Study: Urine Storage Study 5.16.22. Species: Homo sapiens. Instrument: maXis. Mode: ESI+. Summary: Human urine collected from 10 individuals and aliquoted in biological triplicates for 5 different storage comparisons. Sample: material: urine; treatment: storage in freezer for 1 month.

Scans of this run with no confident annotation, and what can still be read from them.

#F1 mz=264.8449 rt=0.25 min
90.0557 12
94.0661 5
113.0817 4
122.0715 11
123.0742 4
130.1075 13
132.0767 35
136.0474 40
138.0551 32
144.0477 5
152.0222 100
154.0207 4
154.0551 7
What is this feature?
Unknown.

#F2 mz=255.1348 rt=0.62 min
84.0431 5
84.0815 9 C5H10N+ loss of C7H9NO4
94.0643 7 C6H8N+ loss of C6H11NO4
96.0794 7
120.0804 13 C8H10N+ loss of C4H9NO4
121.0280 20 C7H5O2+ loss of C5H14N2O2
122.0610 5 C7H8NO+ loss of C5H11NO3
130.0499 7 C5H8NO3+ loss of C7H11NO
131.0824 5 C5H11N2O2+ loss of C7H8O2
132.0809 11 C9H10N+ loss of C3H9NO4
133.0879 15 C9H11N+•
134.0922 4
143.0725 5
146.0958 7 C10H12N+ loss of C2H7NO4
147.0962 5
148.1124 100 C10H14N+ loss of C2H5NO4
149.1162 14
150.0910 7 C9H12NO+ loss of C3H7NO3
158.0969 14 C11H12N+ loss of CH7NO4
163.1235 5 C10H15N2+ loss of C2H4O4
175.1227 30 C11H15N2+ loss of CH4O4
176.1065 5 C11H14NO+ loss of CH5NO3
What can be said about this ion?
Likely formula C12H18N2O4 ([M+H]+, ion C12H19N2O4+). (p = 0.88).
Ranked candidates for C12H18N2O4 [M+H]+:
  pyrraline, NC(CCCCn1c(C=O)ccc1CO)C(=O)O, p=30%
  not listed, p=70%

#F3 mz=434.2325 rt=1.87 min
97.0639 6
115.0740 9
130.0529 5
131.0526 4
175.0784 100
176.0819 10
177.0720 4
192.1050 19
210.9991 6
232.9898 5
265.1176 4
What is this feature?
Candidate ion formulas, none certain: C19H36N3O6S+ 0.43.

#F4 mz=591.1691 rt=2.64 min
181.0100 15 C6H6NaO5+
199.0208 100 C6H8NaO6+
200.0240 6
261.0210 5 C7H10NaO9+
307.0796 84 C13H16NaO7+
308.0780 8
311.1489 4 C16H23O6+
329.0595 5
What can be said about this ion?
Tentative composition C26H32NaO14+. (p = 0.90)

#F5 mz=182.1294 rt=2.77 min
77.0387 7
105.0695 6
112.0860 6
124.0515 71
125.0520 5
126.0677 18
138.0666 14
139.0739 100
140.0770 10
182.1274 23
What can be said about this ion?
Neutral losses: C4H8 to 126.0677. Fragments with one fitting formula: 138.0666 C6H8N3O+, 105.0695 C8H9+, 77.0387 C6H5+.

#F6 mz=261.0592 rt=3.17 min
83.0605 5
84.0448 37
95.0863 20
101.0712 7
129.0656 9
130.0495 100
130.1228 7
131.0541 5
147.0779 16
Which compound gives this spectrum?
Fragments with one fitting formula: 130.0495 C5H8NO3+, 129.0656 C5H9N2O2+, 84.0448 C4H6NO+, 83.0605 C4H7N2+. Possible markers: 84.0448 (glutamate or glutamine fragment).

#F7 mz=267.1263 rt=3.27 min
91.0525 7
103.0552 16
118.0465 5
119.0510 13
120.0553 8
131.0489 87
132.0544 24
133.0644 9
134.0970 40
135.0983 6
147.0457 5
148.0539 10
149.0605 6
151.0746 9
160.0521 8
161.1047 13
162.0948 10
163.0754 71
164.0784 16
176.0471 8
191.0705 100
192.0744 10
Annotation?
Fragments with one fitting formula: 133.0644 C9H9O+, 120.0553 C6H6N3+.

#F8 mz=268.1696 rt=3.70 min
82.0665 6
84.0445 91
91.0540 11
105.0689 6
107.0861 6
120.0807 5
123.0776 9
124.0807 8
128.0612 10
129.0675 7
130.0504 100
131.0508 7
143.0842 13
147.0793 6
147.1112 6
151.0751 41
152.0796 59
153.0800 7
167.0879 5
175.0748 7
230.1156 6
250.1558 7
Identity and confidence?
Fragments with one fitting formula: 120.0807 C8H10N+, 107.0861 C8H11+, 91.0540 C7H7+, 84.0445 C4H6NO+. Possible markers: 84.0445 (glutamate or glutamine fragment).

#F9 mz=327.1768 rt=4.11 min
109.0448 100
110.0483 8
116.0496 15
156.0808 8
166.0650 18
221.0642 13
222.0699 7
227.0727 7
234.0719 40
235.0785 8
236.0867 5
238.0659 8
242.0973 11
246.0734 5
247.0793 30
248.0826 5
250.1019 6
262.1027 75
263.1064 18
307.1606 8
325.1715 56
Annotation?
Fragments with one fitting formula: 116.0496 C8H6N+.

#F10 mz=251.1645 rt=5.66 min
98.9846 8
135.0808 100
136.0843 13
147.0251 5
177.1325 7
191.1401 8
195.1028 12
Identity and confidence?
Neutral losses: C4H8 to 195.1028. Fragments with one fitting formula: 135.0808 C9H11O+. Candidate ion formulas, none certain: C15H23O3+ 0.35.
